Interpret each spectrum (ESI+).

{"id": "S1", "z": "1+", "precursor": 236.2015, "mz": [67.0548, 69.0703, 79.0546, 81.0339, 81.0702, 83.0495, 84.0810, 86.0967, 90.9769, 93.0703, 95.0494, 105.0702, 107.0859, 109.0652, 112.0761, 133.1019, 151.1123, 236.2015], "ab": [2, 7, 2, 6, 3, 3, 2, 9, 3, 2, 8, 2, 2, 1, 7, 4, 11, 100], "label": ["C5H7+", "C5H9+", "C6H7+", "C5H5O+", "C6H9+", "C5H7O+", "C5H10N+", "C5H12N+", "", "C7H9+", "C6H7O+", "C8H9+", "C8H11+", "C7H9O+", "C6H10NO+", "C10H13+", "C10H15O+ loss of C5H11N", "precursor"]}
Interpretation: Likely the lipid FA 10:2 amide of piperidine (C15H25NO, [M+H]+). RT = 5.4 min

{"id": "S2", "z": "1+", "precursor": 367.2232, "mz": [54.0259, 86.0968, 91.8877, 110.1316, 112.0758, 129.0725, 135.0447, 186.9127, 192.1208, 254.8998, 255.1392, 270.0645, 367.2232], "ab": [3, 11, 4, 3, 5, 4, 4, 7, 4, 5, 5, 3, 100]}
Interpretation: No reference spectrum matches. No confident formula. Small ions: 112.0758 C6H10NO+, 86.0968 C5H12N+. Possible markers: 86.0968 (leucine or isoleucine immonium). RT = 5.5 min

{"id": "S3", "z": "1+", "precursor": 443.3532, "mz": [55.0549, 57.0705, 81.0703, 83.0859, 95.0858, 101.0965, 107.0860, 149.0966, 151.0759, 163.1487, 165.0916, 175.1490, 177.1645, 199.0740, 249.1855, 299.1624, 399.2518, 443.3531], "ab": [18, 33, 16, 25, 24, 19, 14, 38, 23, 45, 44, 17, 16, 64, 20, 33, 16, 100], "label": ["C4H7+", "C4H9+", "C6H9+", "C6H11+", "C7H11+", "C6H13O+", "C8H11+", "C10H13O+", "C9H11O2+", "C12H19+", "C10H13O2+", "C13H19+", "C13H21+", "", "C16H25O2+", "", "", "precursor"]}
Interpretation: C29H47O3+; most likely C29H46O3 as [M+H]+. No structure assigned. RT = 5.5 min

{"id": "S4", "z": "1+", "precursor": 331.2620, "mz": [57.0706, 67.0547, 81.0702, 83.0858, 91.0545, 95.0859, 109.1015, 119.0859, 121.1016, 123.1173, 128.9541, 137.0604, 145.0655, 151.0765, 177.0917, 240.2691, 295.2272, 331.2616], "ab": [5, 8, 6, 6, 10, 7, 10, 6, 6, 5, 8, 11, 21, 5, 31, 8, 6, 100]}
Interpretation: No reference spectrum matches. No confident formula. Small ions: 137.0604 C8H9O2+, 123.1173 C9H15+, 121.1016 C9H13+, 119.0859 C9H11+, 109.1015 C8H13+, 95.0859 C7H11+, 91.0545 C7H7+, 83.0858 C6H11+, 81.0702 C6H9+, 67.0547 C5H7+, 57.0706 C4H9+. Possible markers: 91.0545 (benzyl or tropylium). RT = 5.7 min

{"id": "S5", "z": "1+", "precursor": 401.2816, "mz": [57.0706, 59.0610, 67.0548, 74.0968, 81.0702, 86.0970, 95.0859, 109.1017, 128.9544, 133.1018, 135.0447, 135.1175, 136.1211, 149.0969, 173.0604, 234.1864, 255.1386, 356.2236], "ab": [12, 69, 9, 25, 7, 7, 9, 7, 7, 17, 100, 45, 9, 26, 15, 16, 23, 28], "label": ["C4H9+", "C2H7N2+", "C5H7+", "C4H12N+", "C6H9+", "C5H12N+", "C7H11+", "C8H13+", "", "C10H13+", "C8H7O2+", "C10H15+", "", "C10H13O+", "C11H9O2+", "C15H24NO+", "C17H19O2+", "C22H30NO3+ loss of C2H7N"]}
Interpretation: C24H37N2O3+; most likely C24H36N2O3 as [M+H]+. No structure assigned. RT = 5.7 min

{"id": "S6", "z": "1+", "precursor": 358.2389, "mz": [57.0705, 74.0968, 81.0703, 86.0968, 95.0858, 107.0860, 109.1016, 121.1017, 123.1174, 135.0447, 135.1176, 136.0482, 149.1331, 161.0602, 163.1487, 175.0762, 285.1494, 358.2388], "ab": [10, 8, 18, 21, 22, 7, 9, 7, 7, 100, 19, 8, 13, 14, 7, 7, 14, 32], "label": ["C4H9+", "C4H12N+", "C6H9+", "C5H12N+", "C7H11+", "C8H11+", "C8H13+", "C9H13+", "C9H15+", "C8H7O2+", "C10H15+", "", "C11H17+", "C10H9O2+", "C12H19+", "C11H11O2+", "C18H21O3+ loss of C4H11N", "precursor"]}
Interpretation: [M+H]+ of C22H31NO3; a weak lead is CC(C)CNC(=O)C=CCCCCCCC=Cc1ccc2c(c1)OCO2 or something close to it. RT = 5.8 min.
Structure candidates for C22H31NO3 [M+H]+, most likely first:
CC(C)CNC(=O)C=CCCCCCCC=Cc1ccc2c(c1)OCO2, p=0.22
none of these, p=0.78

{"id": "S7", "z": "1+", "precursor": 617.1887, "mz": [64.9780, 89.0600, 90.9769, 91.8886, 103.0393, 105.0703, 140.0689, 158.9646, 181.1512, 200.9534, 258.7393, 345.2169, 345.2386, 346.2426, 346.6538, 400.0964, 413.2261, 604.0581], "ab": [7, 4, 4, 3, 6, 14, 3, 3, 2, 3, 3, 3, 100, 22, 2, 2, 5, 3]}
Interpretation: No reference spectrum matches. No confident formula. Small ions: 105.0703 C8H9+, 103.0393 C4H7O3+. RT = 6.0 min

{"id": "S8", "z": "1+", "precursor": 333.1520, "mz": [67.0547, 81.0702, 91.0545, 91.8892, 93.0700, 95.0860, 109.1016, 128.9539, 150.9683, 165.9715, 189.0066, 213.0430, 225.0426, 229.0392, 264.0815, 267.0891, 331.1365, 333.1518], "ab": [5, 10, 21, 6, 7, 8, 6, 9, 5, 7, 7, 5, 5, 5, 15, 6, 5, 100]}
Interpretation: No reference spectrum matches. No confident formula. Small ions: 109.1016 C8H13+, 95.0860 C7H11+, 93.0700 C7H9+, 91.0545 C7H7+, 81.0702 C6H9+, 67.0547 C5H7+. Possible markers: 91.0545 (benzyl or tropylium). RT = 6.3 min

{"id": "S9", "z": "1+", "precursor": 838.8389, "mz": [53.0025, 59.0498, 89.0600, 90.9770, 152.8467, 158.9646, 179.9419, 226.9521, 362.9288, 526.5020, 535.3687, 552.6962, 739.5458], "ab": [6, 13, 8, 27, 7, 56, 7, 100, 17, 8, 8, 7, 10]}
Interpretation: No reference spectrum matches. No confident formula. Small ions: 89.0600 C4H9O2+, 59.0498 C3H7O+. RT = 7.8 min

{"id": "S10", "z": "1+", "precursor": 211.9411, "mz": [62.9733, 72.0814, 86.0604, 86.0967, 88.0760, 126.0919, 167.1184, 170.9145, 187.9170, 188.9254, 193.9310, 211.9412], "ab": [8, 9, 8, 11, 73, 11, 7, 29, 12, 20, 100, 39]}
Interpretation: Reads as inorganic or metal-containing ion. RT = 9.2 min

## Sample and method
Organism: Homo sapiens
MS platform: Q Exactive
Study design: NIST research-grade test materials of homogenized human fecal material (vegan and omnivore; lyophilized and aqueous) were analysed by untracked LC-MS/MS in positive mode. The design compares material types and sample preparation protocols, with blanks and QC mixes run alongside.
This injection: material: feces; material form: aqueous; treatment: vegan diet; method: Q Exactive, C18 reverse phase, positive mode; extract: methanol-water (1:1)
Study: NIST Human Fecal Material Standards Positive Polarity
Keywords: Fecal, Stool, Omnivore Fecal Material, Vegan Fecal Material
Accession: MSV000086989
